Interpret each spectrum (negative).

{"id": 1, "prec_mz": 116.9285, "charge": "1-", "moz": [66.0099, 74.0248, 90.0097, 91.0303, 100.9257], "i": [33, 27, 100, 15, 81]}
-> Unknown. Retention time: 8.6 min. CE 40.

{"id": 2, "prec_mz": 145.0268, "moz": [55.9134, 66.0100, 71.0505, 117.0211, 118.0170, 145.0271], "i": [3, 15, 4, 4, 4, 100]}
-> Composition C5HN6-; not identified further. Retention time: 8.9 min. CE 40.

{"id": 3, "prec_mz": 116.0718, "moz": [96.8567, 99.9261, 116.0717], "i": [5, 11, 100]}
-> Composition C5H10NO2-; not identified further. A better scan would help confirm this. Retention time: 8.8 min. CE 30.

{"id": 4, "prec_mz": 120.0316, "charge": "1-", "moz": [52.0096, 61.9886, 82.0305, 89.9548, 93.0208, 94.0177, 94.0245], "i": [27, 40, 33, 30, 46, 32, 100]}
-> Ion formula probably C4H2N5-. Some main peaks are unassigned, so the spectrum may be mixed. Retention time: 8.9 min. CE 40.

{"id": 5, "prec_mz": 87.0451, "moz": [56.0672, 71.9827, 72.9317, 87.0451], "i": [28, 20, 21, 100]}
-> Ion formula probably C4H7O2-. Retention time: 9.0 min. CE 30.

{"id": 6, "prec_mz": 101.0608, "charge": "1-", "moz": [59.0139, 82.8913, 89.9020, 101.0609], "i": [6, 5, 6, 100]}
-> Likely formula C5H10O2 ([M-H]-, ion C5H9O2-). Retention time: 8.7 min. CE 50.

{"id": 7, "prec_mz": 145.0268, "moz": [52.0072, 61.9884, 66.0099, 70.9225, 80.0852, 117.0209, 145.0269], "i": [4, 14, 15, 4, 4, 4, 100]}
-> Ion formula probably C5HN6-. A better scan would help confirm this. The spectrum may be mixed. Retention time: 8.7 min. CE 40.

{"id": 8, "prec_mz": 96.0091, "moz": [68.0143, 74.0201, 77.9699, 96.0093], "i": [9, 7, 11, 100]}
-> Composition C4H2NO2-; not identified further. The spectrum may be mixed. Retention time: 8.9 min. CE 40.

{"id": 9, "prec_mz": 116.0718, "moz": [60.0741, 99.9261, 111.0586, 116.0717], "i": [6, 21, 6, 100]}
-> Ion formula probably C5H10NO2-. Retention time: 9.0 min. CE 30.

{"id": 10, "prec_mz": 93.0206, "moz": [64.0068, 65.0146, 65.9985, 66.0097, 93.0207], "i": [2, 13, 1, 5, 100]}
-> Likely formula C3H2N4 ([M-H]-, ion C3HN4-). Retention time: 8.7 min. CE 40.

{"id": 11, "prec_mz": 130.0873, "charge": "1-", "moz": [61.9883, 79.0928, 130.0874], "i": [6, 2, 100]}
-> Composition C6H12NO2-; not identified further. A better scan would help confirm this. Retention time: 8.9 min. CE 20.

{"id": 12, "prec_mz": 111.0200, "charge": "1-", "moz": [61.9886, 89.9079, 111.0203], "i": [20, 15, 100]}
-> Composition C4H3N2O2-; not identified further. Another ion of the same compound would help confirm this. Retention time: 8.8 min. CE 30.

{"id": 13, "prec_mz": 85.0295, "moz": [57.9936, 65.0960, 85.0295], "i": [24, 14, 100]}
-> Ion formula probably C4H5O2-. May be an in-source fragment. The spectrum may be mixed. Retention time: 8.7 min. CE 10.

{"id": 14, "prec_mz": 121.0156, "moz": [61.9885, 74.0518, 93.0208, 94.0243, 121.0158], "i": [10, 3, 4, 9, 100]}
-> Ion formula probably C4HN4O-. A better scan would help confirm this. The spectrum may be mixed. Retention time: 8.8 min. CE 40.

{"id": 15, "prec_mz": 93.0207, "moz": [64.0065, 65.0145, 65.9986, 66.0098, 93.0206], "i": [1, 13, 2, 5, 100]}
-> Likely formula C3H2N4 ([M-H]-, ion C3HN4-). Retention time: 8.8 min. CE 40.

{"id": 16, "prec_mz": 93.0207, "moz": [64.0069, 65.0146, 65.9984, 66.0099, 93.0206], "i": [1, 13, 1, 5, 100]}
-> Likely formula C3H2N4 ([M-H]-, ion C3HN4-). Retention time: 8.6 min. CE 40.

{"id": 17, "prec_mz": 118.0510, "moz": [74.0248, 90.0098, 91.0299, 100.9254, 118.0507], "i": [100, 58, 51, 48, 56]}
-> [M-H]- of C4H9NO3; best candidate, uncertain: threonine, CC(O)C(N)C(=O)O. The spectrum may be mixed. Retention time: 8.7 min. CE 25.

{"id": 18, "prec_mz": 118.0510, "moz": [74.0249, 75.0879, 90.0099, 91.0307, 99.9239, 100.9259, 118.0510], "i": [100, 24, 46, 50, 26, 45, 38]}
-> [M-H]- of C4H9NO3; best candidate, uncertain: threonine, CC(O)C(N)C(=O)O. The spectrum may be mixed. Retention time: 8.6 min. CE 25.

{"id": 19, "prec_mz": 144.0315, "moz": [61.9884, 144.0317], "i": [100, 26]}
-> Ion formula probably C6H2N5-. Some main peaks are unassigned, so the spectrum may be mixed. The spectrum may be mixed. Retention time: 8.9 min. CE 40.

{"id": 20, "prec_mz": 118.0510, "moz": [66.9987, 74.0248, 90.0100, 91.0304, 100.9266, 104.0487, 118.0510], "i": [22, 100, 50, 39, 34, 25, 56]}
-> [M-H]- of C4H9NO3; best candidate, uncertain: threonine, CC(O)C(N)C(=O)O. The spectrum may be mixed. Retention time: 8.8 min. CE 25.

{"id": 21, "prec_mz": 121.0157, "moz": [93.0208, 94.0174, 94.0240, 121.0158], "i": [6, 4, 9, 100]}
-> Ion formula probably C4HN4O-. The spectrum may be mixed. Retention time: 8.9 min. CE 40.

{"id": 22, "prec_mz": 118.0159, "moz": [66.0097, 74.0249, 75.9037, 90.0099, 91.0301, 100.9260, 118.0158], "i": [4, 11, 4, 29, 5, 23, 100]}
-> Low-mass fragments fit 74.0249 C2H4NO2-. Possible markers: 74.0249 (glycinate). The spectrum may be mixed. Retention time: 8.7 min. CE 40.

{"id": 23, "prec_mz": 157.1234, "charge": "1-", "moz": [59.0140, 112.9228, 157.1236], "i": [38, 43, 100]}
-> Likely formula C9H18O2 ([M-H]-, ion C9H17O2-). The spectrum may be mixed. Retention time: 8.9 min. CE 40.

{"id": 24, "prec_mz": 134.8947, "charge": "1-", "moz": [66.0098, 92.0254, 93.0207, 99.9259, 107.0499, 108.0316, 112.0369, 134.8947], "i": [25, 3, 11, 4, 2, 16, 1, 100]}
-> Unknown. Retention time: 8.9 min. CE 40.

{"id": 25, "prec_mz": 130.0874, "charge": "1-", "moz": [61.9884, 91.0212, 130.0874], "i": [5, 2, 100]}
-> Composition C6H12NO2-; not identified further. A better scan would help confirm this. Retention time: 8.8 min. CE 20.

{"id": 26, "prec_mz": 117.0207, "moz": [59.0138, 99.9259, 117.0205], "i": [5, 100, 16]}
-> Likely inorganic or metal-containing ion. A better scan would help confirm this. (p = 0.78) The spectrum may be mixed. Retention time: 8.6 min. CE 40.

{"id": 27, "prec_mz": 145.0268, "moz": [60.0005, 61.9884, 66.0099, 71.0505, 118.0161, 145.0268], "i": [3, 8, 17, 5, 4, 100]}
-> Composition C5HN6-; not identified further. The spectrum may be mixed. Retention time: 8.8 min. CE 40.

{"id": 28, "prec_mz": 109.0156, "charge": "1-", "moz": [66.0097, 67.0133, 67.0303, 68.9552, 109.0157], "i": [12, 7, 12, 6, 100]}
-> Likely formula C3H2N4O ([M-H]-, ion C3HN4O-). Retention time: 8.6 min. CE 40.

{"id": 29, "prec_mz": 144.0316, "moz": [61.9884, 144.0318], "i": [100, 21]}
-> Ion formula probably C6H2N5-. Some main peaks are unassigned, so the spectrum may be mixed. The spectrum may be mixed. Retention time: 8.6 min. CE 40.

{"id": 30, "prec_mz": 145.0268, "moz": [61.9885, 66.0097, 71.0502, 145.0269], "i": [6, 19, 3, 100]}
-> Composition C5HN6-; not identified further. A better scan would help confirm this. The spectrum may be mixed. Retention time: 8.8 min. CE 40.

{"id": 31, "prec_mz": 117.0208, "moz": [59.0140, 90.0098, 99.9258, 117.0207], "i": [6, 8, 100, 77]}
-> Likely inorganic or metal-containing ion. A better scan would help confirm this. (p = 0.78) The spectrum may be mixed. Retention time: 8.9 min. CE 40.

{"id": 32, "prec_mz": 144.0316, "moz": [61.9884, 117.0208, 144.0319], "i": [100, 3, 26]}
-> Ion formula probably C6H2N5-. Some main peaks are unassigned, so the spectrum may be mixed. The spectrum may be mixed. Retention time: 8.8 min. CE 40.

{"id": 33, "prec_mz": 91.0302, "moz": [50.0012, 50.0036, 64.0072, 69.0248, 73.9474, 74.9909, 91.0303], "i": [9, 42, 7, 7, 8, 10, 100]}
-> Ion formula probably C5H3N2-. (p = 0.73). Retention time: 8.9 min. CE 40.
Assigned peaks: m/z 91.0303 C5H3N2- (precursor) | m/z 64.0072 C3N2-• | m/z 50.0036 C3N-

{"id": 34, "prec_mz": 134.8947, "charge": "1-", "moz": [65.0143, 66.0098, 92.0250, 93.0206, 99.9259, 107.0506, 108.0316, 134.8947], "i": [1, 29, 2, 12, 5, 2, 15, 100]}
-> No confident match or formula. Retention time: 8.7 min. CE 40.

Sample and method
MS platform: Thermo Orbitrap Exploris 120
This injection: run type: pooled QC; chromatography: HILIC; Atlantis Premier BEH Z-HILIC Column (2.1 × 100 mm, 1.7 μm); material: Tumor cells
Title: Metabolic Flux Analysis of Glycolysis and the Pentose Phosphate Pathway Using U-¹³C-Glucose Stable Isotope Tracing in Wild-type and sgTIGAR HT-29 Cl.16E Cells
